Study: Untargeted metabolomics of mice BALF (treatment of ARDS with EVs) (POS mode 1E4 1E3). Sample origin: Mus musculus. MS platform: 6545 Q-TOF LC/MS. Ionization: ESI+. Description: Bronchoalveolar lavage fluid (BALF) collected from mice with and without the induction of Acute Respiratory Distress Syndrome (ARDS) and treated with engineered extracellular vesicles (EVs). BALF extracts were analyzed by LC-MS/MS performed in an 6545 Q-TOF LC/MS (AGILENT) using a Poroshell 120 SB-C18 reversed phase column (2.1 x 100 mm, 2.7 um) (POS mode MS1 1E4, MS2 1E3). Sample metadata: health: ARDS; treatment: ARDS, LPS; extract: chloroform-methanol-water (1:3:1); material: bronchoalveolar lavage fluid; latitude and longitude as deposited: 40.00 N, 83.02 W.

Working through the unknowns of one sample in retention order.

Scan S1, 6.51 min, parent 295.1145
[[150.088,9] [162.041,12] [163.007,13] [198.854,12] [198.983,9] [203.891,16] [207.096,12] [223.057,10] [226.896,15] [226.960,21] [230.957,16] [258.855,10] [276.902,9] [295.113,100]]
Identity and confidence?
Formula: undetermined. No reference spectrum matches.

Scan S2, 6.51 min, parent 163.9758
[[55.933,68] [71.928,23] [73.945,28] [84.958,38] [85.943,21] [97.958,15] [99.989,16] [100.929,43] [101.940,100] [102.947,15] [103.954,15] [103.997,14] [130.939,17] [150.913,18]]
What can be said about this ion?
Reads as inorganic or metal-containing ion.

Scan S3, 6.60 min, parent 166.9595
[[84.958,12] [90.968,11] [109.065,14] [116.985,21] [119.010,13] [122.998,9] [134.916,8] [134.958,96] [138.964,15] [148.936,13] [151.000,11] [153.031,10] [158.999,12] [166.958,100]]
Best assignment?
Mass differences fit CO to 138.964. Formula: undetermined. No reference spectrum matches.

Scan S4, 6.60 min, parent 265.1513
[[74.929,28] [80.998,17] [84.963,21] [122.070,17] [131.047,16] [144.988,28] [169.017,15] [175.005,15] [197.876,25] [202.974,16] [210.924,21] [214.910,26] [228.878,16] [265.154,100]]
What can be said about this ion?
Tentative composition C14H21N2O3+. The call may need more than this one scan. Some main peaks are unassigned, so the spectrum may be mixed.

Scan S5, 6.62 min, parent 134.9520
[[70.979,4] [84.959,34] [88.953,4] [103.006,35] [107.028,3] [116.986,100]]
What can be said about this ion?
Reads as inorganic or metal-containing ion.

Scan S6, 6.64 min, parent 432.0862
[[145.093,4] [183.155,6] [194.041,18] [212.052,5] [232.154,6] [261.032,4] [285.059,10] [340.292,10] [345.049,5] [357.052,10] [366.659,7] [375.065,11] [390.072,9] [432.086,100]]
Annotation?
Ranked ion formulas (unconfirmed): C18H23ClNO7S+, score 0.10. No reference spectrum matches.

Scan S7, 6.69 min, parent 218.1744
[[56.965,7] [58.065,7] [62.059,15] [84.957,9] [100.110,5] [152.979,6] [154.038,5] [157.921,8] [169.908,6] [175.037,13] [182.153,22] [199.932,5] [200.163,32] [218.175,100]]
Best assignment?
C11H24NO3+; most likely C11H23NO3 as [M+H]+. No structure assigned.
Peaks:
  m/z 218.175 precursor
  m/z 200.163 C11H22NO2+
  m/z 182.153 C11H20NO+
  m/z 100.110 C6H14N+
  m/z 62.059 C2H8NO+
  m/z 58.065 C3H8N+

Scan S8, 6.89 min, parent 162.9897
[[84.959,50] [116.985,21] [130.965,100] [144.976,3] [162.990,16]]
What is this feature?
Reads as inorganic or metal-containing ion.

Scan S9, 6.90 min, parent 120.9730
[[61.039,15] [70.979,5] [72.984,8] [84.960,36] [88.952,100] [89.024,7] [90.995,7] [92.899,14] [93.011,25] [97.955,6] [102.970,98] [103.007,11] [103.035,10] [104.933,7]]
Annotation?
Reads as inorganic or metal-containing ion.

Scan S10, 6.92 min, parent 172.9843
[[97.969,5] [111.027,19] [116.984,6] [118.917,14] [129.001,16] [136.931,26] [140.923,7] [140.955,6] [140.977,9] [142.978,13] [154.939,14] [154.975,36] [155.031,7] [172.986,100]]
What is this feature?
Reads as inorganic or metal-containing ion. A better scan would help confirm this.

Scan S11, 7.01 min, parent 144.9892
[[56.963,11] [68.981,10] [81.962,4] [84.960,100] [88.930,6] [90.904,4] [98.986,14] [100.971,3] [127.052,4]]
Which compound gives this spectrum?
Reads as inorganic or metal-containing ion.

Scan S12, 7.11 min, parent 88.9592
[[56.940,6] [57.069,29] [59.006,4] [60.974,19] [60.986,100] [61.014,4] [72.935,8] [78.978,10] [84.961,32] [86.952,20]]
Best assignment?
Reads as inorganic or metal-containing ion.

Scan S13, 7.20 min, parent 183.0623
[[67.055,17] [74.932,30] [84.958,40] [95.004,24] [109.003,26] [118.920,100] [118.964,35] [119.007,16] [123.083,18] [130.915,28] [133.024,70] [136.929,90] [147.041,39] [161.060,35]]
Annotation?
Mass differences fit 2 H2O to 147.041. Formula: undetermined. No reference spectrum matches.

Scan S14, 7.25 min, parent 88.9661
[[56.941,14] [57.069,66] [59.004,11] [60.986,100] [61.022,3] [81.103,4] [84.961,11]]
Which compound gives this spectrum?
Reads as inorganic or metal-containing ion.

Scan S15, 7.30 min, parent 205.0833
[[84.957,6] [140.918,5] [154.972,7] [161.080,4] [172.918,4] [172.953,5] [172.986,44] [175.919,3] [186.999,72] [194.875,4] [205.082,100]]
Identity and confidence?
Reads as inorganic or metal-containing ion. A better scan would help confirm this.

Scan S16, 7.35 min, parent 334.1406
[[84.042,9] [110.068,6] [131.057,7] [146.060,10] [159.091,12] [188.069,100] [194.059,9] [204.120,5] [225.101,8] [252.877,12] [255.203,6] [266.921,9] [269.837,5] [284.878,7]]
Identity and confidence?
Formula: undetermined. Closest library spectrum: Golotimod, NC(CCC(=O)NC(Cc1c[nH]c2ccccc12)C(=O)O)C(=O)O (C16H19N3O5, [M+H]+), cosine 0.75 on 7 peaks; too weak to name it.

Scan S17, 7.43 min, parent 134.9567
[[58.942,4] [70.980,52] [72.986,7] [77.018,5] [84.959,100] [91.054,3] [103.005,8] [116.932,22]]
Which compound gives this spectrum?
Reads as inorganic or metal-containing ion.

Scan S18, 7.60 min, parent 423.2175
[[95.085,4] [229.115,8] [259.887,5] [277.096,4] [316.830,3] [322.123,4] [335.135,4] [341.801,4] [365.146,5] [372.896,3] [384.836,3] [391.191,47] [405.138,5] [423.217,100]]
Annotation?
Mass differences fit CH4O to 391.191. Formula: undetermined. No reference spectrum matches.

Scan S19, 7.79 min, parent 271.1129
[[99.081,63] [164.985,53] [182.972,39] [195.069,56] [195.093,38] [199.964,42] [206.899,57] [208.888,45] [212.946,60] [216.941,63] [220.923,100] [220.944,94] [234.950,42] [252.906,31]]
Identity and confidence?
Formula: undetermined. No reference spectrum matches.

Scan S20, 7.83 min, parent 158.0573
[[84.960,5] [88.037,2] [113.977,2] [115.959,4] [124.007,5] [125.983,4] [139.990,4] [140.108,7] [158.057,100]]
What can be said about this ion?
Tentative composition C8H9NNaO+. This ion alone may not settle the call.

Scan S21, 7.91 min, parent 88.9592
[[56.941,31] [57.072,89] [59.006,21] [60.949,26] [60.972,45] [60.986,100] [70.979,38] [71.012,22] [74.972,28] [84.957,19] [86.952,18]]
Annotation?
Reads as inorganic or metal-containing ion.

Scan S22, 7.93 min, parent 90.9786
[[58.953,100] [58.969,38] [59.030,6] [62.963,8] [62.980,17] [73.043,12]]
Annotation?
Reads as inorganic or metal-containing ion.

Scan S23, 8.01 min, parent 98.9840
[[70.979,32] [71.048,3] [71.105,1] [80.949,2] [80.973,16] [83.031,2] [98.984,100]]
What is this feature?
Reads as inorganic or metal-containing ion.

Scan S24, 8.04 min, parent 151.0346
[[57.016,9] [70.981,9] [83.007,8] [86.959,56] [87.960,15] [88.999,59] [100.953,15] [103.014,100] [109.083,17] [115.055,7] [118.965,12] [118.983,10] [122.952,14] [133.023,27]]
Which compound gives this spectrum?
Mass differences fit H2O to 133.023. Formula: undetermined. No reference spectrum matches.

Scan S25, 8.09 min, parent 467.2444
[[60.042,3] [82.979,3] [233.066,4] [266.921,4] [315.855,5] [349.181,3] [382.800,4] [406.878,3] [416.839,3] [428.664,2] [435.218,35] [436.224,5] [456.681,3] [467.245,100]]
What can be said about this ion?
Tentative composition C19H40NaO11+. This ion alone may not settle the call.
Peaks:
  m/z 467.245 precursor
  m/z 435.218 C18H36NaO10+

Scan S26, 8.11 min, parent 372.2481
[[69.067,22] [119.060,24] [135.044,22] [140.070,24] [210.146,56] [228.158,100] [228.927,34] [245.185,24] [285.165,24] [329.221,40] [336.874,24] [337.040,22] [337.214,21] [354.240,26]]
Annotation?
Tentative composition C18H34N3O5+.

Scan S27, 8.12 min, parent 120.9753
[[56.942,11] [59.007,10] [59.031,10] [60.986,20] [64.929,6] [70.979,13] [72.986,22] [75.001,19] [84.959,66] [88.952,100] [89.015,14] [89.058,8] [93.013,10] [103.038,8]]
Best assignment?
Reads as inorganic or metal-containing ion. A better scan would help confirm this.

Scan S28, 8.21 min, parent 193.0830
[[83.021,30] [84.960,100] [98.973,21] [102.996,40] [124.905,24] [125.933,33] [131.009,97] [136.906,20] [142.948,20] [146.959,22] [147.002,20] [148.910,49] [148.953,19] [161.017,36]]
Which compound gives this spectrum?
Formula: undetermined. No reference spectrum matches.

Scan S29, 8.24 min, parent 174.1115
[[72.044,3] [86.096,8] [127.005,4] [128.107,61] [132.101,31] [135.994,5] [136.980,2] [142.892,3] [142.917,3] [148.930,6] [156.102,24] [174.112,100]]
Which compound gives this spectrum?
C8H16NO3+; most likely C8H15NO3 as [M+H]+. No structure assigned. A better scan would help confirm this.
Peaks:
  m/z 174.112 precursor
  m/z 156.102 C8H14NO2+
  m/z 132.101 C6H14NO2+
  m/z 128.107 C7H14NO+
  m/z 86.096 C5H12N+
  m/z 72.044 C3H6NO+
Candidates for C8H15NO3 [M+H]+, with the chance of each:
  0.20 N-Acetyl-allo-isoleucine, CCC(C)C(NC(C)=O)C(=O)O
  0.08 N-acetyl-d-norleucine, CCCCC(NC(C)=O)C(=O)O
  0.07 N-acetyl-l-leucine, CC(=O)NC(CC(C)C)C(=O)O
  0.65 none of these
